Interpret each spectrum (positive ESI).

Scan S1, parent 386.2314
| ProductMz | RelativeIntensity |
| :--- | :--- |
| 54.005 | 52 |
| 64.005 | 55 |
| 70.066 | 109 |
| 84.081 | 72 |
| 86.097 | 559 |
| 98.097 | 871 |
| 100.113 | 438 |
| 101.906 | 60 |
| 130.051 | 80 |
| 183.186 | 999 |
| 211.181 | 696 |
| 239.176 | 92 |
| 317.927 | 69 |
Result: Small ions: 100.113 C6H14N+, 98.097 C6H12N+, 86.097 C5H12N+, 84.081 C5H10N+, 70.066 C4H8N+. Commonly read as 86.097 (leucine or isoleucine immonium), though other structures fit. Observed at 1032 s.

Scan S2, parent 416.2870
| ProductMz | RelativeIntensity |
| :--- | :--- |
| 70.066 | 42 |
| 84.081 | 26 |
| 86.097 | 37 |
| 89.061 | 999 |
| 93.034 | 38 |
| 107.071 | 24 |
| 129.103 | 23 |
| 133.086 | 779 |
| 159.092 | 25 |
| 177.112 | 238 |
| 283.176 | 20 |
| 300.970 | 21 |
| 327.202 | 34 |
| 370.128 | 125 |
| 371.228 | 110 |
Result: Small ions: 89.061 C4H9O2+. Commonly read as 89.061 (polyethylene glycol unit), though other structures fit. Observed at 1045 s.

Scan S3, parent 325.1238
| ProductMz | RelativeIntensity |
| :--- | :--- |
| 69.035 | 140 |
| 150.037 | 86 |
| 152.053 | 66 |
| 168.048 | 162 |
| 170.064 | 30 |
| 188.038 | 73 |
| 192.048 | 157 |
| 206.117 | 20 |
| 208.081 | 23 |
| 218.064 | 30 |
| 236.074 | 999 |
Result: Unknown. Observed at 1051 s.

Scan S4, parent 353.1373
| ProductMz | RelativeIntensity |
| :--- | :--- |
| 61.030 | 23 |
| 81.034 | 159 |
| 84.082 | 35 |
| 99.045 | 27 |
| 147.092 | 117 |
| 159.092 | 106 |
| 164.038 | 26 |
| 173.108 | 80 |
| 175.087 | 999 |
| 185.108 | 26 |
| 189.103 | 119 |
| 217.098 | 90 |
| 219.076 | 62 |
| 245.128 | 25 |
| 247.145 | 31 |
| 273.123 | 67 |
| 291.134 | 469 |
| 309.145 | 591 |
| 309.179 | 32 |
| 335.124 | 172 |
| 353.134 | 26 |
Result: No confident match or formula. Observed at 1060 s.

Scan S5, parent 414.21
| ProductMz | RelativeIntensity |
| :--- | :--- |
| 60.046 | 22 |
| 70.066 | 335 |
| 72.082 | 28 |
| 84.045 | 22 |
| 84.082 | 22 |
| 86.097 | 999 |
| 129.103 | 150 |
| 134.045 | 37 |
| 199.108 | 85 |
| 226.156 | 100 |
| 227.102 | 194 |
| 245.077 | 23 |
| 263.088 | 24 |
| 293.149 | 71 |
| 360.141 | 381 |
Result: Small ions: 86.097 C5H12N+, 70.066 C4H8N+. Commonly read as 86.097 (leucine or isoleucine immonium), 70.066 (proline immonium), though other structures fit. Observed at 1044 s.

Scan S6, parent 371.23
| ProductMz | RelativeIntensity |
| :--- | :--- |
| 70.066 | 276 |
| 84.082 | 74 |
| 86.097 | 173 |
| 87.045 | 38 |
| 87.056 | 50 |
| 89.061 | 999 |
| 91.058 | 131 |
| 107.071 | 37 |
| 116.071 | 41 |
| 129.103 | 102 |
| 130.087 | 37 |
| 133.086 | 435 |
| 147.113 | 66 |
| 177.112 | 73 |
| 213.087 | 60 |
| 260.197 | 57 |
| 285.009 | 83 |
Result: Small ions: 89.061 C4H9O2+, 87.056 C3H7N2O+, 86.097 C5H12N+, 84.082 C5H10N+, 70.066 C4H8N+. Commonly read as 89.061 (polyethylene glycol unit), 86.097 (leucine or isoleucine immonium), 70.066 (proline immonium), though other structures fit. Observed at 1039 s.

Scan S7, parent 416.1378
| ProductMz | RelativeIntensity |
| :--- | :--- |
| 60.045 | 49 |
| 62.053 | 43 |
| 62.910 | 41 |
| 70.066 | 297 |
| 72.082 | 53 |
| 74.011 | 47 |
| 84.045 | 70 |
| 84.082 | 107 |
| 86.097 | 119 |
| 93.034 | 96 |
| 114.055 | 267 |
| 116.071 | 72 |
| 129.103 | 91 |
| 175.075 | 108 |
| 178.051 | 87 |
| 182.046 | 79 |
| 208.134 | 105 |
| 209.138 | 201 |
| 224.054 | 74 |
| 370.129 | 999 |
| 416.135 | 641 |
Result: Small ions: 116.071 C5H10NO2+, 86.097 C5H12N+, 84.082 C5H10N+, 84.045 C4H6NO+, 72.082 C4H10N+, 70.066 C4H8N+. Commonly read as 70.066 (proline immonium), though other structures fit. Observed at 1056 s.

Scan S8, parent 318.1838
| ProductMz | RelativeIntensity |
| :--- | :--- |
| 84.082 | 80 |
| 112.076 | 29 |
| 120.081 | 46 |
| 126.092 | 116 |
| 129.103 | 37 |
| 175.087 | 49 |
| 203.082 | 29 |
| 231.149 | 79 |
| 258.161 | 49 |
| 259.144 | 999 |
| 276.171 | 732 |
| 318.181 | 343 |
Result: Small ions: 84.082 C5H10N+. Observed at 1031 s.

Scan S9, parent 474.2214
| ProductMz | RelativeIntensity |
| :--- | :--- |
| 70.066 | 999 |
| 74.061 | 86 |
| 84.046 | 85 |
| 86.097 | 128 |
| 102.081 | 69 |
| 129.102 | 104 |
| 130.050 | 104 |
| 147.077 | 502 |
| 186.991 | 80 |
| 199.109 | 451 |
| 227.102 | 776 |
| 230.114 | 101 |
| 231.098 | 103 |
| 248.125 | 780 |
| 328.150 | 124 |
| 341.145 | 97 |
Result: Small ions: 86.097 C5H12N+, 84.046 C4H6NO+, 74.061 C3H8NO+, 70.066 C4H8N+. Commonly read as 70.066 (proline immonium), though other structures fit. Observed at 1047 s.

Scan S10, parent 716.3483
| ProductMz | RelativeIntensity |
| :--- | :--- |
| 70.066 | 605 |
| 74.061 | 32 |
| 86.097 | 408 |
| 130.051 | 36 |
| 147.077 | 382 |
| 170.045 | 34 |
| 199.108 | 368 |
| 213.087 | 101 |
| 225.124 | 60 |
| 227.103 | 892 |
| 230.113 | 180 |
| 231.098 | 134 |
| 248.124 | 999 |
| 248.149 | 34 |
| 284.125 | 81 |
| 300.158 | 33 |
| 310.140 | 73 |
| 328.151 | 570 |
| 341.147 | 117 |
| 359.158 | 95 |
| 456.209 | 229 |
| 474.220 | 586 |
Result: Small ions: 86.097 C5H12N+, 70.066 C4H8N+. Commonly read as 86.097 (leucine or isoleucine immonium), 70.066 (proline immonium), though other structures fit. Observed at 1048 s.

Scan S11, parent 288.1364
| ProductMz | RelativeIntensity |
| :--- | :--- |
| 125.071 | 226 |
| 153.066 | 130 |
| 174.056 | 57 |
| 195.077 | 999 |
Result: Not annotated. Observed at 1053 s.

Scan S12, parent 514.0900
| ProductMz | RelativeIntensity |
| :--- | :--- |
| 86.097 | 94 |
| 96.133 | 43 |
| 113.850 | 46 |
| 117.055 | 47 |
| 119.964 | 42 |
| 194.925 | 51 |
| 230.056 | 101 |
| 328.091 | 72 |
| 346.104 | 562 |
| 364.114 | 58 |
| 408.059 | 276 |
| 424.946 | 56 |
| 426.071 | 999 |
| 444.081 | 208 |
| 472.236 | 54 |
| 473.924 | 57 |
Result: Small ions: 86.097 C5H12N+. Observed at 1035 s.

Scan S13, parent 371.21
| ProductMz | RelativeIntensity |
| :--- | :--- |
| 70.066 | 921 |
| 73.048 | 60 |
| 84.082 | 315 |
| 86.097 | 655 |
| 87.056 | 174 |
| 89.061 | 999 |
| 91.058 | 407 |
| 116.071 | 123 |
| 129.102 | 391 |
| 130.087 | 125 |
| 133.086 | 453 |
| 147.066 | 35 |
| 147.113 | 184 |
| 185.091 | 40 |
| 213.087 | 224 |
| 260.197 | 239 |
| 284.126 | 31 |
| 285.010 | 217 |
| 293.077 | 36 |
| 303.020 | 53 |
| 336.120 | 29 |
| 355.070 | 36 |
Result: Small ions: 116.071 C5H10NO2+, 89.061 C4H9O2+, 87.056 C3H7N2O+, 86.097 C5H12N+, 84.082 C5H10N+, 70.066 C4H8N+. Commonly read as 89.061 (polyethylene glycol unit), 86.097 (leucine or isoleucine immonium), 84.082 (lysine or pipecolate immonium), though other structures fit. Observed at 1036 s.

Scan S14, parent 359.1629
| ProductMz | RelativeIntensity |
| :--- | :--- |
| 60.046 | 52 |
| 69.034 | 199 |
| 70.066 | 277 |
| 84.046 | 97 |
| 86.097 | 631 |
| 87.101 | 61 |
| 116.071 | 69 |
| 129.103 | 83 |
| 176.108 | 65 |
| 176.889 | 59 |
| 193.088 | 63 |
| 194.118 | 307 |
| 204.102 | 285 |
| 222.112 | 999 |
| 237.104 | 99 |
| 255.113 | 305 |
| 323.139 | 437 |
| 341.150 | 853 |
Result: Small ions: 116.071 C5H10NO2+, 86.097 C5H12N+, 84.046 C4H6NO+, 70.066 C4H8N+, 60.046 C2H6NO+. Commonly read as 86.097 (leucine or isoleucine immonium), 70.066 (proline immonium), though other structures fit. Observed at 1038 s.

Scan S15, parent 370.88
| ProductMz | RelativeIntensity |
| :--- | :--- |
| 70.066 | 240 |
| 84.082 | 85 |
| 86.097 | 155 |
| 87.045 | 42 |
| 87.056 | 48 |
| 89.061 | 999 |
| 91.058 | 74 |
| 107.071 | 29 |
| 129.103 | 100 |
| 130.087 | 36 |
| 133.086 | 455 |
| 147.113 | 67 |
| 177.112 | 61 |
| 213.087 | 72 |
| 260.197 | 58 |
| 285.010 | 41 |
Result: Small ions: 89.061 C4H9O2+, 86.097 C5H12N+, 84.082 C5H10N+, 70.066 C4H8N+. Commonly read as 89.061 (polyethylene glycol unit), 86.097 (leucine or isoleucine immonium), 70.066 (proline immonium), though other structures fit. Observed at 1040 s.

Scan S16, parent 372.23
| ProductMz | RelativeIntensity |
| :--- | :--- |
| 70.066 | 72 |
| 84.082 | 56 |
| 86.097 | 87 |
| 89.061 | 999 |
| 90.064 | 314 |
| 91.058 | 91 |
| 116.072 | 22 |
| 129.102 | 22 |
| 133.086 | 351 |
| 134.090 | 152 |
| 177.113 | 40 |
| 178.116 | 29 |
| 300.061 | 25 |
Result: Small ions: 89.061 C4H9O2+, 86.097 C5H12N+, 84.082 C5H10N+, 70.066 C4H8N+. Commonly read as 89.061 (polyethylene glycol unit), though other structures fit. Observed at 1042 s.

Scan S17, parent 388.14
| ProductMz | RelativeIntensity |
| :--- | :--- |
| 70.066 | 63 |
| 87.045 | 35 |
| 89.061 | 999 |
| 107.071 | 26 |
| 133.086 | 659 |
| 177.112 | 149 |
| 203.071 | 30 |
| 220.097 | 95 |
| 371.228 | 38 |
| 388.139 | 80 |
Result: Small ions: 89.061 C4H9O2+, 70.066 C4H8N+. Commonly read as 89.061 (polyethylene glycol unit), though other structures fit. Observed at 1050 s.

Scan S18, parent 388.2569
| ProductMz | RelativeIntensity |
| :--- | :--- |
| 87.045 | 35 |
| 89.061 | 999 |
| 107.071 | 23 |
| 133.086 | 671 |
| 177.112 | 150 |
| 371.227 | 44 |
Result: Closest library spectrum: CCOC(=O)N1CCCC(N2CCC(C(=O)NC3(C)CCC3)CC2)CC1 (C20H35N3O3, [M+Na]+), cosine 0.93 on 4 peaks; too weak to name it. Small ions: 89.061 C4H9O2+. Commonly read as 89.061 (polyethylene glycol unit), though other structures fit. Observed at 1044 s.

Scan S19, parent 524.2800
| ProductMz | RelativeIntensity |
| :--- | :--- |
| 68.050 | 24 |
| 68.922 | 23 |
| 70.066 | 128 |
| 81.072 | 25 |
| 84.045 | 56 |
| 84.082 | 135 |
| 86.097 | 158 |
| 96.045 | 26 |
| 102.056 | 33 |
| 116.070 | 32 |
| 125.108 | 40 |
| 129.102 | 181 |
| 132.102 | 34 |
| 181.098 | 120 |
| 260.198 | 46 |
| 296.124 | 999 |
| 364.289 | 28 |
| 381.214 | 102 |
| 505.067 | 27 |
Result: Small ions: 86.097 C5H12N+, 84.082 C5H10N+, 84.045 C4H6NO+, 70.066 C4H8N+. Commonly read as 86.097 (leucine or isoleucine immonium), though other structures fit. Observed at 1056 s.

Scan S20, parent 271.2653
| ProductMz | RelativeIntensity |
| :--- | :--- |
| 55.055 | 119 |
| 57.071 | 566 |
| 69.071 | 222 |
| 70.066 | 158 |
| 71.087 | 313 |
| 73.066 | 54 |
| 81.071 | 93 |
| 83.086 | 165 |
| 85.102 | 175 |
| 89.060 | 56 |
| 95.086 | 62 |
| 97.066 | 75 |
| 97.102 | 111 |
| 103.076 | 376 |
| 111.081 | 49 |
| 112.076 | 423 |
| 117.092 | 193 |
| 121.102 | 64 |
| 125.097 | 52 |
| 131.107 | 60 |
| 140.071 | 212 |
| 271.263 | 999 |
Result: Small ions: 97.102 C7H13+, 89.060 C4H9O2+, 85.102 C6H13+, 83.086 C6H11+, 71.087 C5H11+, 70.066 C4H8N+, 69.071 C5H9+, 57.071 C4H9+, 55.055 C4H7+. Commonly read as 70.066 (proline immonium), though other structures fit. Observed at 1040 s.

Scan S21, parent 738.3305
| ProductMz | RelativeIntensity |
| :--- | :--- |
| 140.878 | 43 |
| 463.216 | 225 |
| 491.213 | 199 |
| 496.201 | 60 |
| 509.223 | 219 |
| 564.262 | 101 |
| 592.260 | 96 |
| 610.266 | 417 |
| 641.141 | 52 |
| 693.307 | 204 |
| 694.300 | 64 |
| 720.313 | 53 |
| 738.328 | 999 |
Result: Unassigned. Observed at 1049 s.

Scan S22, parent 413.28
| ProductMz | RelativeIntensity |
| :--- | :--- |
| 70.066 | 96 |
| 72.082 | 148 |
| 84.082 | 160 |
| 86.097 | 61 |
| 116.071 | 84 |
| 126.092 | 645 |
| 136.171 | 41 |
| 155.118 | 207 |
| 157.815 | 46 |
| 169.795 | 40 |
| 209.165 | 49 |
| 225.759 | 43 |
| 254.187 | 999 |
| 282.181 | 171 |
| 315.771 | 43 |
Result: Small ions: 116.071 C5H10NO2+, 86.097 C5H12N+, 84.082 C5H10N+, 72.082 C4H10N+, 70.066 C4H8N+. Commonly read as 84.082 (lysine or pipecolate immonium), though other structures fit. Observed at 1030 s.

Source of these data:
Sample origin: Streptomyces coelicolor
Instrument: Diones UltiMate 3000
Preparation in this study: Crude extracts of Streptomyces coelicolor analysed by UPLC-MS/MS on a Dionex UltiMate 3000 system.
Study: Streptomyces data August 2019
MassIVE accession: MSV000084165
